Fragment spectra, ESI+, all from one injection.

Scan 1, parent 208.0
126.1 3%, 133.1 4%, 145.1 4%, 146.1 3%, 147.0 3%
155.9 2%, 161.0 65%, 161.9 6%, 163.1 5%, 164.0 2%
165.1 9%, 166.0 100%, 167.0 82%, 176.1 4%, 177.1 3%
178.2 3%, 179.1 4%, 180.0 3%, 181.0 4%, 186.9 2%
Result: Reads as inorganic or metal-containing ion. This scan alone may not settle the call. It comes off at 844 s.

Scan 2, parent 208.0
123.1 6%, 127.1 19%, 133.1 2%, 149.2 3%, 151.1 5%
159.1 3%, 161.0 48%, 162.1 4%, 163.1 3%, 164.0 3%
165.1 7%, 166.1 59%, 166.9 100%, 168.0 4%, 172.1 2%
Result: Reads as inorganic or metal-containing ion. This scan alone may not settle the call. It comes off at 845 s.

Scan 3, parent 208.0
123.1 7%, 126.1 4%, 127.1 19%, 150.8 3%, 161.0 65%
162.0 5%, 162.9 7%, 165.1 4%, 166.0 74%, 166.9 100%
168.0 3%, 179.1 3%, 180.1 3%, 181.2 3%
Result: Reads as inorganic or metal-containing ion. This scan alone may not settle the call. It comes off at 846 s.

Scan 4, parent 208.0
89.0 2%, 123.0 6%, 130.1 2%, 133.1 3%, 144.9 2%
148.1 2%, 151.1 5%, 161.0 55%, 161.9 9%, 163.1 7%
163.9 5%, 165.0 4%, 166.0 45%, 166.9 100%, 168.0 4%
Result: Reads as inorganic or metal-containing ion. It comes off at 847 s.

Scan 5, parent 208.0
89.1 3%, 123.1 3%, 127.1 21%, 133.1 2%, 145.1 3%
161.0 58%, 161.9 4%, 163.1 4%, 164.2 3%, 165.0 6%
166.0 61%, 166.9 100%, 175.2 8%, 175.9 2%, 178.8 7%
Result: Reads as inorganic or metal-containing ion. This scan alone may not settle the call. It comes off at 848 s.

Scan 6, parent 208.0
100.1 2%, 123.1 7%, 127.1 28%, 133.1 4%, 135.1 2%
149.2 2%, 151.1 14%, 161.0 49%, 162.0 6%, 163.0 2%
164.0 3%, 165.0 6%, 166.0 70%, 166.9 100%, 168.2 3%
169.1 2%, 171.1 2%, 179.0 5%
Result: Reads as inorganic or metal-containing ion. This scan alone may not settle the call. It comes off at 849 s.

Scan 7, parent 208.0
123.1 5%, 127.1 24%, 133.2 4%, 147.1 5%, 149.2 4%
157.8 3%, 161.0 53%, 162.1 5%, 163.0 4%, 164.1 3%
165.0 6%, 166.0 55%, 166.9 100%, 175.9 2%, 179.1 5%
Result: Reads as inorganic or metal-containing ion. This scan alone may not settle the call. It comes off at 850 s.

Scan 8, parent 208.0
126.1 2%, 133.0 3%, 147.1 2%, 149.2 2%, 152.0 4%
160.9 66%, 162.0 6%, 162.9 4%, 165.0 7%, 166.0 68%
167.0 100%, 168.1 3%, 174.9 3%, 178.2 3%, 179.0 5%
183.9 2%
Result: Reads as inorganic or metal-containing ion. This scan alone may not settle the call. It comes off at 852 s.

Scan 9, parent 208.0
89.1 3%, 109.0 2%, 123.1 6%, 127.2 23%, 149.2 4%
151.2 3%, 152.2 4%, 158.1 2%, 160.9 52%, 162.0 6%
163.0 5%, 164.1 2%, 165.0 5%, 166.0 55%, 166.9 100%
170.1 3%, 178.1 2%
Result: Reads as inorganic or metal-containing ion. This scan alone may not settle the call. It comes off at 853 s.

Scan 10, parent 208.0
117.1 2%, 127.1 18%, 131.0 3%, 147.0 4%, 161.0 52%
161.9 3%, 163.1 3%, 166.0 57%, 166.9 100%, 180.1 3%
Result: Reads as inorganic or metal-containing ion. It comes off at 854 s.

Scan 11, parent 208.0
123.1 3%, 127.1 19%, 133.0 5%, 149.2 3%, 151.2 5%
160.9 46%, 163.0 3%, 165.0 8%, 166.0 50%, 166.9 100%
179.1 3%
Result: Reads as inorganic or metal-containing ion. This scan alone may not settle the call. It comes off at 855 s.

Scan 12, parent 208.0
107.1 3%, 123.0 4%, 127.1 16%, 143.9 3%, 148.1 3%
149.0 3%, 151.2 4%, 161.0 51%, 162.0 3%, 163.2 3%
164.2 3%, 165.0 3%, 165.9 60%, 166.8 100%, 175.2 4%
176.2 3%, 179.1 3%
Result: Reads as inorganic or metal-containing ion. This scan alone may not settle the call. It comes off at 856 s.

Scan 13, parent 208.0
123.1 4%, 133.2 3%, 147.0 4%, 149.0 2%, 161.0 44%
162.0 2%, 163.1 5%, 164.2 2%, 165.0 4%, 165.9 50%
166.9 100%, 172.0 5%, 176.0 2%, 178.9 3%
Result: Reads as inorganic or metal-containing ion. This scan alone may not settle the call. It comes off at 857 s.

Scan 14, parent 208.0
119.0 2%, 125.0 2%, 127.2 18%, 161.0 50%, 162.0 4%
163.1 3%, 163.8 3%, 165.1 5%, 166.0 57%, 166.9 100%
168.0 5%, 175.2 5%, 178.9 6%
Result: Reads as inorganic or metal-containing ion. This scan alone may not settle the call. It comes off at 858 s.

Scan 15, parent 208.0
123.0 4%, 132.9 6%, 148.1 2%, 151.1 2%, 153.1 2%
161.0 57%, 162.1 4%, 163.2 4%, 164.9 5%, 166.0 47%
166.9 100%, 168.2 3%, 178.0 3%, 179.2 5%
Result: Reads as inorganic or metal-containing ion. This scan alone may not settle the call. It comes off at 859 s.

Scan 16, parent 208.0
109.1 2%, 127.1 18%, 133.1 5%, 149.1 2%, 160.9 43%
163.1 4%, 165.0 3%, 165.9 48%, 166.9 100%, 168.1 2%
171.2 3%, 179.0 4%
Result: Reads as inorganic or metal-containing ion. This scan alone may not settle the call. It comes off at 860 s.

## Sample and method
Organism or sample type: Thalassiosira pseudonana
Acquired on: Thermo Scientific LTQ FT Ultra
Preparation in this study: Extracts reconstituted in 90:10 water:acetonitrile; reverse-phase Synergi Fusion-RP column; LTQ FT Ultra, ESI positive, m/z 100-1000.
This injection: method: reverse phase LC, LTQ FT Ultra, ESI positive; extract: 90:10 water:acetonitrile
Dataset: MetaboLights MTBLS144 - GNPS Dissolved organic matter produced by Thalassiosira pseudonana
MassIVE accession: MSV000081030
